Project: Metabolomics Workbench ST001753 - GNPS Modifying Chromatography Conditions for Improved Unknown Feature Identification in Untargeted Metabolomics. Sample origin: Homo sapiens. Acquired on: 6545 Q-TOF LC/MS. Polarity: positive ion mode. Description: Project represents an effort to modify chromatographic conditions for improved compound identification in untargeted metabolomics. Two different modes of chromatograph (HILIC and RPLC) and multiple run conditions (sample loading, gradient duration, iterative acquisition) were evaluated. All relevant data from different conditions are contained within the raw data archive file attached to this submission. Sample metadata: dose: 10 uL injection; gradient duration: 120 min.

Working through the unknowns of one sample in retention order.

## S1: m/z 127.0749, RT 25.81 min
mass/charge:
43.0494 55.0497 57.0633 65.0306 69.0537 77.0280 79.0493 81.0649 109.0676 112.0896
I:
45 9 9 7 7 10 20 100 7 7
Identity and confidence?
The ion is C7H11O2+. Some main peaks are unassigned, so the spectrum may be mixed.

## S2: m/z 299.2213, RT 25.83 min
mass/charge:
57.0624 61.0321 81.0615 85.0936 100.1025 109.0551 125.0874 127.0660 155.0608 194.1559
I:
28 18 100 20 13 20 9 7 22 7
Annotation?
The ion is C17H31O4+. A better scan would help confirm this. Some main peaks are unassigned, so the spectrum may be mixed.

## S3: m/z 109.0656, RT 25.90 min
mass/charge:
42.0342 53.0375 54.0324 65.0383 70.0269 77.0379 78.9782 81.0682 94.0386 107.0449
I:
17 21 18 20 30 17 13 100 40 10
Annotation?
Low-mass fragments fit 77.0379 C6H5+, 65.0383 C5H5+, 42.0342 C2H4N+.

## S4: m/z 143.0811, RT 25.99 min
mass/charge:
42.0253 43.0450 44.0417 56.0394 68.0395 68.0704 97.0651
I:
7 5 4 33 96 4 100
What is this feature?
Likely formula C6H10N2O2 ([M+H]+, ion C6H11N2O2+).

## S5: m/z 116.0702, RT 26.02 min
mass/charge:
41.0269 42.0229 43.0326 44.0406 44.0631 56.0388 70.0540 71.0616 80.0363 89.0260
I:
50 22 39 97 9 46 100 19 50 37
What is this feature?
Likely formula C5H9NO2 ([M+H]+, ion C5H10NO2+). Some main peaks are unassigned, so the spectrum may be mixed.

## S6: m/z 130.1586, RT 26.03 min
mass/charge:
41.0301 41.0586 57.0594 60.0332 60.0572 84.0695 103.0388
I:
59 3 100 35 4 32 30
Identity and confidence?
Ion formula probably C8H20N+. Some main peaks are unassigned, so the spectrum may be mixed.

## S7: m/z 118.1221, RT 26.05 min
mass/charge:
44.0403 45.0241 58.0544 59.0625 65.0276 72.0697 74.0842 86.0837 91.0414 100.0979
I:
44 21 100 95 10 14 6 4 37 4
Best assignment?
Ion formula probably C6H16NO+. Some main peaks are unassigned, so the spectrum may be mixed.

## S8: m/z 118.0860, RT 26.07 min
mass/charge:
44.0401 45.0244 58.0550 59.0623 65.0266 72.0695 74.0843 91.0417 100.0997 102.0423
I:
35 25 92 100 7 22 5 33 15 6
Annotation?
The ion is C5H12NO2+. Some main peaks are unassigned, so the spectrum may be mixed.

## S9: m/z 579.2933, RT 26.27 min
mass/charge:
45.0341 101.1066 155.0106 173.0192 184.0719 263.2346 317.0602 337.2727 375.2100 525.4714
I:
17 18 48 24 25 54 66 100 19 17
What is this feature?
Probably LPI 18:2, C27H49O12P, as [M+H-H2O]+. Confidence 0.75.
Annotated peaks: 45.0341 = C2H5O+; 155.0106 = C3H8O5P+; 184.0719 = C9H12O4+•; 337.2727 = C21H37O3+

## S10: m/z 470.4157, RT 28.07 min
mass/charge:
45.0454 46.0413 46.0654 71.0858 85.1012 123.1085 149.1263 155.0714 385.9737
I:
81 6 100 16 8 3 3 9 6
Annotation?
Low-mass fragments fit 85.1012 C6H13+, 71.0858 C5H11+, 46.0654 C2H8N+.

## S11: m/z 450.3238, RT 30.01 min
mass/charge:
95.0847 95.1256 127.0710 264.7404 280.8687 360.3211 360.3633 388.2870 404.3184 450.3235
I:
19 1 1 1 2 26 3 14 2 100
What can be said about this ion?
Candidate ion formulas, none certain: C23H48NO5S+ 0.37.

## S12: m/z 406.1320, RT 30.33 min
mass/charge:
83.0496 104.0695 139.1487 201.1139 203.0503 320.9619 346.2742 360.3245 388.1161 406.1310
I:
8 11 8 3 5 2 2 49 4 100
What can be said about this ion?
Low-mass fragments fit 139.1487 C10H19+, 83.0496 C5H7O+.

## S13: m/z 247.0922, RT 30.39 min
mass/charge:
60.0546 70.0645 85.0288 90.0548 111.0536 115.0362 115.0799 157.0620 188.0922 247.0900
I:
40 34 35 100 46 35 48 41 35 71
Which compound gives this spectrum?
Low-mass fragments fit 90.0548 C3H8NO2+, 85.0288 C4H5O2+, 70.0645 C4H8N+. Commonly read as 70.0645 (proline immonium), though other structures fit.

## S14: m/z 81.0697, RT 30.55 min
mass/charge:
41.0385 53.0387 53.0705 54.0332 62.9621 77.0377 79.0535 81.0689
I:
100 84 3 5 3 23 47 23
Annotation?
Ion formula probably C6H9+. Confidence 0.73.
Annotated peaks: 41.0385 = C3H5+ (C3H4 lost); 53.0387 = C4H5+ (C2H4 lost); 81.0689 = C6H9+ (precursor)

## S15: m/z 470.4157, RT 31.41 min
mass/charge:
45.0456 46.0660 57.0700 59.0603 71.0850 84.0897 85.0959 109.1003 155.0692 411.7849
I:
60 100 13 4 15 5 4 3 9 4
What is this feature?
Low-mass fragments fit 71.0850 C5H11+, 57.0700 C4H9+, 46.0660 C2H8N+.

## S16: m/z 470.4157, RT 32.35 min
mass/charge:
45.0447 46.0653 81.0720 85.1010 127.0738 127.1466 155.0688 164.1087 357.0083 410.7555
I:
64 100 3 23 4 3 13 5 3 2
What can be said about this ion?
Low-mass fragments fit 85.1010 C6H13+, 46.0653 C2H8N+.

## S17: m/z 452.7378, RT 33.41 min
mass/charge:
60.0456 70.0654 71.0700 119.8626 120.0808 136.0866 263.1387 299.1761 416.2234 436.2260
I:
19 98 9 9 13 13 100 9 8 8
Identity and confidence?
Low-mass fragments fit 120.0808 C8H10N+, 70.0654 C4H8N+. Commonly read as 70.0654 (proline immonium), though other structures fit.

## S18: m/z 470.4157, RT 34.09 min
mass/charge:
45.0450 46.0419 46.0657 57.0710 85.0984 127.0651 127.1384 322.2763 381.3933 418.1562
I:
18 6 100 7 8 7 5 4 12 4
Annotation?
Low-mass fragments fit 57.0710 C4H9+, 46.0657 C2H8N+.

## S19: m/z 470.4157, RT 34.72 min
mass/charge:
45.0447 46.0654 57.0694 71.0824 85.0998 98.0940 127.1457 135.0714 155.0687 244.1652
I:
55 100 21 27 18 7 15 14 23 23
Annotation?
Low-mass fragments fit 57.0694 C4H9+, 46.0654 C2H8N+.

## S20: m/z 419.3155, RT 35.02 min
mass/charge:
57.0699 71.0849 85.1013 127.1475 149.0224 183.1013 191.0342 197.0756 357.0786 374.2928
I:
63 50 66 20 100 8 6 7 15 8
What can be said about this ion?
Candidate ion formulas, none certain: C26H43O4+ 0.66. If right, neutral C26H42O4, [M+H]+. If C26H43O4+: main product ions: 183.1013 C10H15O3+, 149.0224 C8H5O3+, 127.1475 C9H19+, 85.1013 C6H13+, 71.0849 C5H11+, 57.0699 C4H9+.

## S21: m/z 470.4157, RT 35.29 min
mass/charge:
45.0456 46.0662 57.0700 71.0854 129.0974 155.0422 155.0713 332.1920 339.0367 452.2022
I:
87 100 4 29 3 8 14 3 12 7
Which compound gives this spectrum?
Low-mass fragments fit 71.0854 C5H11+, 46.0662 C2H8N+.

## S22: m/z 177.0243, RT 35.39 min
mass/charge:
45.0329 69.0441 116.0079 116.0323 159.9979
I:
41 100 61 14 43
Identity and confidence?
Likely formula C6H9ClN2S ([M+H]+, ion C6H10ClN2S+). A better scan would help confirm this. Confidence 0.75.
Annotated peaks: 69.0441 = C3H5N2+ (C3H5ClS lost); 159.9979 = C6H7ClNS+ (NH3 lost)

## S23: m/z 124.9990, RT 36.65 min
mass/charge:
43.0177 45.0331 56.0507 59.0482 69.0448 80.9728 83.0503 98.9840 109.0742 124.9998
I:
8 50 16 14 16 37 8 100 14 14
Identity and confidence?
Ion formula probably C2H6O4P+. This spectrum alone may not be enough to confirm it. Confidence 0.82.
Possible structures (probability): O=P1(O)OCCO1 as [M+H]+: 0.28; 2-Hydroxyethyl phosphate, O=P(O)(O)OCCO as [M+H-H2O]+: 0.06; something else: 0.66
Annotated peaks: 43.0177 = C2H3O+ (H3O3P lost); 45.0331 = C2H5O+ (HPO3 lost); 80.9728 = H2O3P+ (C2H4O lost); 98.9840 = H4O4P+ (C2H2 lost); 124.9998 = C2H6O4P+ (precursor)

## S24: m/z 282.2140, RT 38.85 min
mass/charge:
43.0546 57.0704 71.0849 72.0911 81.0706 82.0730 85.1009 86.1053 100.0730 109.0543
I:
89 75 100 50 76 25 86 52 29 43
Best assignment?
Low-mass fragments fit 85.1009 C6H13+, 81.0706 C6H9+, 71.0849 C5H11+, 57.0704 C4H9+, 43.0546 C3H7+.

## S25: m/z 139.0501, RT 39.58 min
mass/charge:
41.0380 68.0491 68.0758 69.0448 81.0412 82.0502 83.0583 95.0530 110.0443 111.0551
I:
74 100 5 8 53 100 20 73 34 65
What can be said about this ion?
The ion is C6H7N2O2+.

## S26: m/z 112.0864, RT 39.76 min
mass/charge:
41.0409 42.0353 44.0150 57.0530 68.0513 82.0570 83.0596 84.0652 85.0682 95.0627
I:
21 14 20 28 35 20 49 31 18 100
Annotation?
The ion is C5H10N3+. Another ion of the same compound would help confirm this.

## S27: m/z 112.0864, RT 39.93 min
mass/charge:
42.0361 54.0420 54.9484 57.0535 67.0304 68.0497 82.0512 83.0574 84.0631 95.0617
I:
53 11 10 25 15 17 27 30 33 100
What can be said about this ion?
Ion formula probably C5H10N3+. Possibly formed in the source.

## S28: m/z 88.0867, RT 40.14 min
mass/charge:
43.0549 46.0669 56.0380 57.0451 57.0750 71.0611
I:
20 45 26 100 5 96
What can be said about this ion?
Ion formula probably C3H10N3+. Confidence 0.78.
Annotated peaks: 57.0451 = C2H5N2+ (CH5N lost); 71.0611 = C3H7N2+ (NH3 lost)

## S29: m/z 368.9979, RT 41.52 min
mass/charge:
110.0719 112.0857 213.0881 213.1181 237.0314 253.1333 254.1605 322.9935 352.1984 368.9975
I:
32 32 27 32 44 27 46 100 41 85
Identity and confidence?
Losses from the precursor: CH2O2 to 322.9935.

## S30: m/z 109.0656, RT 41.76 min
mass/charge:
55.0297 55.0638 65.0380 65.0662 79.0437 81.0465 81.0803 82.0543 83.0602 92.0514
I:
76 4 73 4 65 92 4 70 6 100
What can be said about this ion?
Losses from the precursor: HCN to 82.0543. Low-mass fragments fit 65.0380 C5H5+, 55.0297 C2H3N2+.
